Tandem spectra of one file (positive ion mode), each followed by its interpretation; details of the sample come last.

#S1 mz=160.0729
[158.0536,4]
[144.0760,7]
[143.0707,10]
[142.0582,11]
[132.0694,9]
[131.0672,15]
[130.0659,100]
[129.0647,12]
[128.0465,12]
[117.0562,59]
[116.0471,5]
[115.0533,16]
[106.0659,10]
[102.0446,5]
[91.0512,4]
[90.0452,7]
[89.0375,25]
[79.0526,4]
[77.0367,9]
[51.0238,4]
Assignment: The ion is C8H11NNaO+. Another ion of the same compound would help confirm this. It comes off at 0.5 min.

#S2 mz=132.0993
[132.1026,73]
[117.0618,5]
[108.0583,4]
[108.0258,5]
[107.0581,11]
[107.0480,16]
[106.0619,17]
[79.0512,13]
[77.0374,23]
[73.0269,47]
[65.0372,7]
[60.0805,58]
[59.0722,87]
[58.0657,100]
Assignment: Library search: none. No formula scored well. Losses from the precursor: C3H9N to 73.0269. Fragments with one fitting formula: 73.0269 C3H5O2+, 60.0805 C3H10N+, 58.0657 C3H8N+. It comes off at 0.6 min.

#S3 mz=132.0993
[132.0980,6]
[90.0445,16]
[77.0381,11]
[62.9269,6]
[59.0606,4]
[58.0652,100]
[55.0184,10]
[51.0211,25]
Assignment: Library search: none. No formula scored well. Fragments with one fitting formula: 58.0652 C3H8N+. It comes off at 0.3 min.

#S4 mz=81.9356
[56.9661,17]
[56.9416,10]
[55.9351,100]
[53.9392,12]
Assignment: Reads as inorganic or metal-containing ion. Confidence 0.80. It comes off at 0.4 min.

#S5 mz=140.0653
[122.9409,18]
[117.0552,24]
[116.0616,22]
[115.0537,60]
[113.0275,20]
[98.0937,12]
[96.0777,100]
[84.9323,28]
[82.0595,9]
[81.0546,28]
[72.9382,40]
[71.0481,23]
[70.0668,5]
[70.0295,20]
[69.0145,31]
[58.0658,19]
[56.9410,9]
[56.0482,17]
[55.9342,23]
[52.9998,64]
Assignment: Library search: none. No formula scored well. Fragments with one fitting formula: 56.0482 C3H6N+. It comes off at 0.5 min.

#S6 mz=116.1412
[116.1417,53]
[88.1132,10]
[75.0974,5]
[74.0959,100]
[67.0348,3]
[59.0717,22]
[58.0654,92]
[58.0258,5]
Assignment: C7H18N+; most likely C7H17N as [M+H]+. No structure assigned. Class: Organonitrogen compounds. Confidence 0.88. It comes off at 0.4 min.
Annotated peaks: 58.0654 C3H8N+; 74.0959 C4H12N+; 88.1132 C5H14N+; 116.1417 C7H18N+ precursor

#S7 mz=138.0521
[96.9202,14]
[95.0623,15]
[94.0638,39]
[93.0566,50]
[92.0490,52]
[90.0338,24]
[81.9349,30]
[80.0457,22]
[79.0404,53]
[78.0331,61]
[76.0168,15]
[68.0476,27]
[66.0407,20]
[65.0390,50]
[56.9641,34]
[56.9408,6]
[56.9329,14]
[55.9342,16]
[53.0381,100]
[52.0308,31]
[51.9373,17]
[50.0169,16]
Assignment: Best ion formula, uncertain: C5H9NNaO2+. This scan alone may not settle the call. Confidence 0.68. It comes off at 0.3 min.
Annotated peaks: 53.0381 C4H5+; 65.0390 C5H5+; 78.0331 C5H4N+; 94.0638 C4H9NNa+

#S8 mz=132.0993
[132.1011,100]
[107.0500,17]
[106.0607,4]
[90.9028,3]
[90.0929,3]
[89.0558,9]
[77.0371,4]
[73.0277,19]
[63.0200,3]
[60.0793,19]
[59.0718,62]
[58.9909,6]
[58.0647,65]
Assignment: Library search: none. No formula scored well. Fragments with one fitting formula: 73.0277 C3H5O2+, 60.0793 C3H10N+, 58.0647 C3H8N+. It comes off at 0.7 min.

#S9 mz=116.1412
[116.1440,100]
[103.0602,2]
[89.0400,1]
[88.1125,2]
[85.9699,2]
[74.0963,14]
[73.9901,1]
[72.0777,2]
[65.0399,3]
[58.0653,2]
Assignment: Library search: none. No formula scored well. It comes off at 0.4 min.

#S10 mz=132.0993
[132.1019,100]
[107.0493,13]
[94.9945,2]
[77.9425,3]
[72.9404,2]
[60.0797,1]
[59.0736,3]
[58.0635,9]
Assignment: C6H14NO2+; most likely C6H13NO2 as [M+H]+. No structure assigned. It comes off at 0.3 min.

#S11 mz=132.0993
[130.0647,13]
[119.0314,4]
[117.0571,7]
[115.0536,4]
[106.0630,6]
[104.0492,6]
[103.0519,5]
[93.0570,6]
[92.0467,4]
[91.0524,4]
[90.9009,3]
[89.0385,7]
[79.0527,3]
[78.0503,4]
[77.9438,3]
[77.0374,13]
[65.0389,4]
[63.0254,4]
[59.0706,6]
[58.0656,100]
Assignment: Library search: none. No formula scored well. Fragments with one fitting formula: 58.0656 C3H8N+. It comes off at 0.5 min.

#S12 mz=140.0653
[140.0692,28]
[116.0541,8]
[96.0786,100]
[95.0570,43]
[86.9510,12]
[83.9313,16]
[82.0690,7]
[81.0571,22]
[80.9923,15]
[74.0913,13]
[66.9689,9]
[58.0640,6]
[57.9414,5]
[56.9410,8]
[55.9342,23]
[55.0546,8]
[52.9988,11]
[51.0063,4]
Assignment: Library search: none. No formula scored well. Losses from the precursor: C3H9N to 80.9923. Fragments with one fitting formula: 58.0640 C3H8N+. It comes off at 0.7 min.

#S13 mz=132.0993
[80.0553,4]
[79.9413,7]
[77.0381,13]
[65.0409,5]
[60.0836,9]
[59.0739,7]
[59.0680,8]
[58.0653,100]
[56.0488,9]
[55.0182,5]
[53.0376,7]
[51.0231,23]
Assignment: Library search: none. No formula scored well. Fragments with one fitting formula: 58.0653 C3H8N+, 56.0488 C3H6N+. It comes off at 0.8 min.

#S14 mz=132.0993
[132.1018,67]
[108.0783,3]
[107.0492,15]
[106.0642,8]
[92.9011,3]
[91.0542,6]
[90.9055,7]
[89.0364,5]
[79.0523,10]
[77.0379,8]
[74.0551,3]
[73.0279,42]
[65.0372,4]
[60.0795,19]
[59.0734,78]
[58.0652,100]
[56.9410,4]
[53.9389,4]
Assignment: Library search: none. No formula scored well. Fragments with one fitting formula: 58.0652 C3H8N+. It comes off at 0.7 min.

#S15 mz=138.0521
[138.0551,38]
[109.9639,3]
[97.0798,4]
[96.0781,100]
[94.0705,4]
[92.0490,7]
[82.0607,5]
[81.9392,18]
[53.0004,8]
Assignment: Best ion formula, uncertain: C7H8NO2+. Much of the strong signal is not assigned to this ion. It comes off at 0.3 min.

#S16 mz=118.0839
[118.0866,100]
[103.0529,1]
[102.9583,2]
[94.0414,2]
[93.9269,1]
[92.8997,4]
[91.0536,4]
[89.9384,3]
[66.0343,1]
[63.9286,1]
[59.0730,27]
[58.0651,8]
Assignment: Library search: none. No formula scored well. It comes off at 0.8 min.

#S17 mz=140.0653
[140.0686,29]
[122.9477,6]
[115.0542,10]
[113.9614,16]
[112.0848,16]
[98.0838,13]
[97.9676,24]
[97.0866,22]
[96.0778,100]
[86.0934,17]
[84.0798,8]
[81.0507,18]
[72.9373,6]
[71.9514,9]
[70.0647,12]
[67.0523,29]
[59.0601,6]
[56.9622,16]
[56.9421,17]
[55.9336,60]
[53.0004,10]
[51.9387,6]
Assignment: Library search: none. No formula scored well. Fragments with one fitting formula: 84.0798 C5H10N+. It comes off at 0.6 min.

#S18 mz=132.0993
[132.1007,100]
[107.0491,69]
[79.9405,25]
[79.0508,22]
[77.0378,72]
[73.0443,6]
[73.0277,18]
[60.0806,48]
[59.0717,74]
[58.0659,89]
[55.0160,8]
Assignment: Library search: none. No formula scored well. Fragments with one fitting formula: 73.0277 C3H5O2+, 60.0806 C3H10N+. It comes off at 0.3 min.

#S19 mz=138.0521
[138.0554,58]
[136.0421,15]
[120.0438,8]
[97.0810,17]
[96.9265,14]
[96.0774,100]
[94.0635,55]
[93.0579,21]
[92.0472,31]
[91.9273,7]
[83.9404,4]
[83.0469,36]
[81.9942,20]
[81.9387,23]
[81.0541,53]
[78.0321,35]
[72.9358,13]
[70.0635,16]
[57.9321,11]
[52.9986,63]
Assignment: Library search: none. No formula scored well. Losses from the precursor: CO2 to 94.0635, CH2O2 to 92.0472, C2H4O2 to 78.0321. Fragments with one fitting formula: 70.0635 C4H8N+. It comes off at 0.3 min.

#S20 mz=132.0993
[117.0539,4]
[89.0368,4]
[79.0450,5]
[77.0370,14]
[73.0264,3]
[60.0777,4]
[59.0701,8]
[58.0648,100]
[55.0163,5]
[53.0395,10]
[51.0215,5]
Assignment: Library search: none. No formula scored well. Fragments with one fitting formula: 58.0648 C3H8N+. It comes off at 0.6 min.

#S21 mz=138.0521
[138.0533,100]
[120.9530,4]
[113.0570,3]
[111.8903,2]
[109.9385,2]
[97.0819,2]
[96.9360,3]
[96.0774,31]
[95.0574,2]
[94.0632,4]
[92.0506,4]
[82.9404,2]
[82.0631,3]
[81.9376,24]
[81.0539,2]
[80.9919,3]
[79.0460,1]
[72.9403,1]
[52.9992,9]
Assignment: Best ion formula, uncertain: C7H8NO2+. It comes off at 0.2 min.

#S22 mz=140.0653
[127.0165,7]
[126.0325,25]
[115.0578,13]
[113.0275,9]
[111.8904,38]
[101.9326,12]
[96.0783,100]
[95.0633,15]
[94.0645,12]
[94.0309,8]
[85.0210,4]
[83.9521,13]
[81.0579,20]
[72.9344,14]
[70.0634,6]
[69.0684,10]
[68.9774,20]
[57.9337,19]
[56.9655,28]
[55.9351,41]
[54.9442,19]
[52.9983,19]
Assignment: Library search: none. No formula scored well. Fragments with one fitting formula: 70.0634 C4H8N+, 69.0684 C5H9+. It comes off at 0.6 min.

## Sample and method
Source: Antarctic bacteria
MS platform: Agilent QTOF
Preparation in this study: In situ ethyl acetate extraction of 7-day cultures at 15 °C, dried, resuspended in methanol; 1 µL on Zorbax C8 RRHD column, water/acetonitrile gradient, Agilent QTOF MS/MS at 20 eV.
Medium: SCA
Treatment: sodium nitroprusside (SNP)
Data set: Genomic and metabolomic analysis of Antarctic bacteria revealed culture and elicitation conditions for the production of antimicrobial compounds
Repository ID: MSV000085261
